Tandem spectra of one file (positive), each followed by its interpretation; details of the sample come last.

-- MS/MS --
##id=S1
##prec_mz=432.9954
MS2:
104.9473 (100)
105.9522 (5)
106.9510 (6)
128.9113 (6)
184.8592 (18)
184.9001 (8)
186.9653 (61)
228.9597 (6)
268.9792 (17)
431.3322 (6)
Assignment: Likely inorganic or metal-containing ion. Observed at 358 s.

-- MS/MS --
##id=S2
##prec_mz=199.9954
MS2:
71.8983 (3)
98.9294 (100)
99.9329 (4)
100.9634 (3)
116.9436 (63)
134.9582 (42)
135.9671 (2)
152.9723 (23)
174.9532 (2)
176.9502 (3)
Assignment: Likely inorganic or metal-containing ion. Observed at 77 s.

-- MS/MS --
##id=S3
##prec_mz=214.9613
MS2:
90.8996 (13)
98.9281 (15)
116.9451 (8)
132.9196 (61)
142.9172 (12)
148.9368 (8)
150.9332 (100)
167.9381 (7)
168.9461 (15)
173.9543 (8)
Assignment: Likely inorganic or metal-containing ion. Observed at 62 s.

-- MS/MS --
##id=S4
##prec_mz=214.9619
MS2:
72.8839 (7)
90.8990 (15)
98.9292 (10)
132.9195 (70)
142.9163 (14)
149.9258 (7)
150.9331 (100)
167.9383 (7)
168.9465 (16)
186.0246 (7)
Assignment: Likely inorganic or metal-containing ion. Observed at 132 s.

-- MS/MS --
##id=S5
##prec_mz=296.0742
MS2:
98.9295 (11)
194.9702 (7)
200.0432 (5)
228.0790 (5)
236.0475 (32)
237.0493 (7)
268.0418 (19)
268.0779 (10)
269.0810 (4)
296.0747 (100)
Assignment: Mass differences fit CO to 268.0779, C2H4 to 268.0418. No formula scored well. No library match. Observed at 150 s.

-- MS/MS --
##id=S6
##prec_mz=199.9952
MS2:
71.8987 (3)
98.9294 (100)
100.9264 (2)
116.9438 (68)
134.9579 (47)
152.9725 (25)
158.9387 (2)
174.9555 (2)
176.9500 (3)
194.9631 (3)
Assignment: Likely inorganic or metal-containing ion. Observed at 111 s.

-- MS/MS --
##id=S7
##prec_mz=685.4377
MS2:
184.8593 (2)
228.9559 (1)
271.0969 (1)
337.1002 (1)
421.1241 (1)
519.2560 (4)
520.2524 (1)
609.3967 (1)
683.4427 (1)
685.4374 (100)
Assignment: Best ion formula, uncertain: C42H63NaO4P+. Another ion of the same compound would help confirm this. Observed at 416 s.

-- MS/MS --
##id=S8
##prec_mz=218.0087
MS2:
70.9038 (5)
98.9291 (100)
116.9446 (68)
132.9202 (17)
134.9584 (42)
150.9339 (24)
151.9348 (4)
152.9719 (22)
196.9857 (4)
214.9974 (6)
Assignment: Likely inorganic or metal-containing ion. Observed at 66 s.

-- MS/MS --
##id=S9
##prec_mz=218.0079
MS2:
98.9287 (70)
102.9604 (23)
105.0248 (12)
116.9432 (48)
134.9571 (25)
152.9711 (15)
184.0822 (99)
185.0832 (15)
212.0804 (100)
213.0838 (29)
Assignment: Likely inorganic or metal-containing ion. This scan alone may not settle the call. Observed at 265 s.

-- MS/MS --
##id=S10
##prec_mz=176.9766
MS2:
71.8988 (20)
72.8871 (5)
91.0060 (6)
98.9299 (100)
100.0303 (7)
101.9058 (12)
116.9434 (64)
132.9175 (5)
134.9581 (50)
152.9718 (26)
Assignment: Likely inorganic or metal-containing ion. Observed at 82 s.

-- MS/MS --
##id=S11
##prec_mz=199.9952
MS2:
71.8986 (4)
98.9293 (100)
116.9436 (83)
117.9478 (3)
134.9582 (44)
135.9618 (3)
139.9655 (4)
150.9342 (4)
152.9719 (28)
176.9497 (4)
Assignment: Likely inorganic or metal-containing ion. Observed at 202 s.

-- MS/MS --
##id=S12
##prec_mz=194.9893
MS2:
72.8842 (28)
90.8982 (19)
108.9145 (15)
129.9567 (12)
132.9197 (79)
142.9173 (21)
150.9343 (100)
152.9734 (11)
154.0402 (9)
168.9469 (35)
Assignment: Likely inorganic or metal-containing ion. Observed at 127 s.

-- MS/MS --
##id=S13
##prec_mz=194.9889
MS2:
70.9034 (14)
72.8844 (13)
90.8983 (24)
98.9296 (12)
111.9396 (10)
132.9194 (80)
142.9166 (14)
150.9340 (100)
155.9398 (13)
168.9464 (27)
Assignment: Likely inorganic or metal-containing ion. Observed at 7 s.

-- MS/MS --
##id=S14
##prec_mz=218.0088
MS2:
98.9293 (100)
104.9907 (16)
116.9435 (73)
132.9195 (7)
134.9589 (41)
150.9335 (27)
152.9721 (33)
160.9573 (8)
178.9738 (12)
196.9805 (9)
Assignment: Likely inorganic or metal-containing ion. Observed at 187 s.

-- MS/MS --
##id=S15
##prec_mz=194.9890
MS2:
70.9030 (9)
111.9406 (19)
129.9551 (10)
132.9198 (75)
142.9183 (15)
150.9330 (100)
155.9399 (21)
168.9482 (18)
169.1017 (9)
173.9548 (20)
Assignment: Likely inorganic or metal-containing ion. Observed at 96 s.

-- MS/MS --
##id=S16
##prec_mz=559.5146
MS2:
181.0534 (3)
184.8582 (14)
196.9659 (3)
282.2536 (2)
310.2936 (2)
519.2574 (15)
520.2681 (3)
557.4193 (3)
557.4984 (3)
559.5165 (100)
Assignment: Likely inorganic or metal-containing ion. This scan alone may not settle the call. Observed at 439 s.

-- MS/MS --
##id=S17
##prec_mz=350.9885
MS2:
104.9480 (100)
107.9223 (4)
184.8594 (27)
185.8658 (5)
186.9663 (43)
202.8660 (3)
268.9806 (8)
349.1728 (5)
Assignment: Likely inorganic or metal-containing ion. Observed at 366 s.

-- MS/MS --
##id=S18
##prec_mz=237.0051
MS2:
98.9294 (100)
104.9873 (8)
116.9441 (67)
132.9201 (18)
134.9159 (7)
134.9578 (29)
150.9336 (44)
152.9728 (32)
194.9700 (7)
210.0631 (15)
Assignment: Likely inorganic or metal-containing ion. Observed at 124 s.

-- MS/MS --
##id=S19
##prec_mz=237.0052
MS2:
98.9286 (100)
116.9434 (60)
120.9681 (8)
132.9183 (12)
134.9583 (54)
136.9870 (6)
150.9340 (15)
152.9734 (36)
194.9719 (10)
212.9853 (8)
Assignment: Likely inorganic or metal-containing ion. Observed at 15 s.

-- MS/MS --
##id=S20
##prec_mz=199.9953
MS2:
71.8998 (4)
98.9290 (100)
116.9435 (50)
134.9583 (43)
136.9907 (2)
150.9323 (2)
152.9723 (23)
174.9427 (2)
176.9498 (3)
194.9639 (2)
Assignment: Likely inorganic or metal-containing ion. Observed at 49 s.

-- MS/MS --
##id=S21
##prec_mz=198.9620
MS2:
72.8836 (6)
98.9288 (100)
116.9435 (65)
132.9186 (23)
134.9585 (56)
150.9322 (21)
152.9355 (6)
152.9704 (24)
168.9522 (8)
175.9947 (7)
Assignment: Likely inorganic or metal-containing ion. Observed at 296 s.

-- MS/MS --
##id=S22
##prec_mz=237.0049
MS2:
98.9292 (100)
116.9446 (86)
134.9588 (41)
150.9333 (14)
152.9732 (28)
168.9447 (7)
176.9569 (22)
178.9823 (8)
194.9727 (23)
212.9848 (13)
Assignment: Likely inorganic or metal-containing ion. Observed at 56 s.

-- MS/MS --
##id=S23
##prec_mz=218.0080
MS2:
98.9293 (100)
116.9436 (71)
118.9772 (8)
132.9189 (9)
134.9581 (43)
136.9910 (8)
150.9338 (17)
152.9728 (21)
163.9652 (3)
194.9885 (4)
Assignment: Likely inorganic or metal-containing ion. Observed at 13 s.

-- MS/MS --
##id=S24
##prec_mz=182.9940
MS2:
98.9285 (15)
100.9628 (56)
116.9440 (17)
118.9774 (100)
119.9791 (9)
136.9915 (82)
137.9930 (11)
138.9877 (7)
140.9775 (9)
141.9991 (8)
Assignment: Likely inorganic or metal-containing ion. Observed at 19 s.

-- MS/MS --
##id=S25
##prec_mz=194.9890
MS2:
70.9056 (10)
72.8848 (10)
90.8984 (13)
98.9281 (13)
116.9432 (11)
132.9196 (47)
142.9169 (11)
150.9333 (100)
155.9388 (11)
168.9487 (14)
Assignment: Likely inorganic or metal-containing ion. Observed at 54 s.

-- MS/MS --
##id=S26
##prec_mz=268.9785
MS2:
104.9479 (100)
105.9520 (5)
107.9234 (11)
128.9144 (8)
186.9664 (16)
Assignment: Likely inorganic or metal-containing ion. Observed at 357 s.

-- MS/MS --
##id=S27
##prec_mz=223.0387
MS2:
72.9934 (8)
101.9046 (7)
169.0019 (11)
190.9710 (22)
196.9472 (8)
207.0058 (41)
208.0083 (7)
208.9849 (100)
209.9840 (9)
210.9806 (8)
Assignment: Likely inorganic or metal-containing ion. Observed at 243 s.

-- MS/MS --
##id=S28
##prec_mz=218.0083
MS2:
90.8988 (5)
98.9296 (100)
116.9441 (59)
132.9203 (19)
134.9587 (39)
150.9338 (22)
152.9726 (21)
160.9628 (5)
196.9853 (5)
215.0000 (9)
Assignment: Likely inorganic or metal-containing ion. Observed at 150 s.

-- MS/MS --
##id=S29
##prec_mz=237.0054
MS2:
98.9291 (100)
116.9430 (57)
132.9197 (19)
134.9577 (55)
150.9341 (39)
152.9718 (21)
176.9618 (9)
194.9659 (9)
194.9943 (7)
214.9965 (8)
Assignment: Likely inorganic or metal-containing ion. Observed at 88 s.

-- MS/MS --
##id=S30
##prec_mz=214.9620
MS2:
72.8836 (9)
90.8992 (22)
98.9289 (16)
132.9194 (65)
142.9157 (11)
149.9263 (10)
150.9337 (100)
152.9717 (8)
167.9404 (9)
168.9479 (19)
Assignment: Likely inorganic or metal-containing ion. Observed at 93 s.

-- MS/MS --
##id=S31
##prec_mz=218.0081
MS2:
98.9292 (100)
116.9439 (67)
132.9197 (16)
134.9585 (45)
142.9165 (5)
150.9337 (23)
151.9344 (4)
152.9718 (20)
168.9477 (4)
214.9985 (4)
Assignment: Likely inorganic or metal-containing ion. Observed at 110 s.

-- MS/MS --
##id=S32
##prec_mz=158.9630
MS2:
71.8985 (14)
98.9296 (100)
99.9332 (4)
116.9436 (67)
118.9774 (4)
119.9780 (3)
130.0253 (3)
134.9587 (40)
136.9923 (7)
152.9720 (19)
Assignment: Likely inorganic or metal-containing ion. Observed at 20 s.

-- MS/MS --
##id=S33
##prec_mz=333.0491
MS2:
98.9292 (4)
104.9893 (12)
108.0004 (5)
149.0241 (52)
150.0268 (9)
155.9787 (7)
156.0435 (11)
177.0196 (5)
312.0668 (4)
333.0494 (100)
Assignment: Candidate ion formulas, none certain: C11H14N2O8P+ (score 0.27, explains 68%). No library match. Observed at 203 s.

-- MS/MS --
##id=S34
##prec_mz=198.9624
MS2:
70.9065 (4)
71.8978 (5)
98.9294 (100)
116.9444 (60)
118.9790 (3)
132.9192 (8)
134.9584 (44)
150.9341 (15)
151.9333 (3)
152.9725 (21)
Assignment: Likely inorganic or metal-containing ion. Observed at 263 s.

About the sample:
Mass spectrometer: impact HD
Study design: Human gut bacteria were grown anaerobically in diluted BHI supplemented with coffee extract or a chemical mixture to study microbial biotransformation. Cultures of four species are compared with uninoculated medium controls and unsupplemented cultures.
Run details: run type: pooled QC
Project: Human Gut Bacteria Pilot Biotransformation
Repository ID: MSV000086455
